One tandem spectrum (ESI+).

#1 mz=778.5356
low (below 5%) at m/z 77.036, 87.099, 91.054, 123.117 [C9H15+], 125.000, 135.080, 147.985, 164.991, 198.976, 241.153, 574.486.
mid (5-25%) at m/z 86.096 [C5H12N+], 146.983, 573.488 [C37H65O4+], 595.472, 596.470, 778.544 [C44H77NO8P+ (precursor)].
top (above 60% of base peak) at m/z 184.073 [C5H15NO4P+].
Interpretation: Likely formula C44H76NO8P ([M+H]+, ion C44H77NO8P+). Likely class: Glycerophospholipids. Estimated probability 0.87. Retention time: 15.8 min.

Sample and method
Source: Nepenthes x ventrata
Mass spectrometer: Bruker Daltonics maXis series
Study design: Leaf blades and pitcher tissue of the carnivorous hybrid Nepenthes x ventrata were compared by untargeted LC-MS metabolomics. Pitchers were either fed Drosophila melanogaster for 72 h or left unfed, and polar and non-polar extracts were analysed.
Time: 0 h
Treatment: untreated (no prey)
Material: leaf blade
Method: diluted 1:10 injection, positive mode
Extract: non-polar (MTBE)
Project: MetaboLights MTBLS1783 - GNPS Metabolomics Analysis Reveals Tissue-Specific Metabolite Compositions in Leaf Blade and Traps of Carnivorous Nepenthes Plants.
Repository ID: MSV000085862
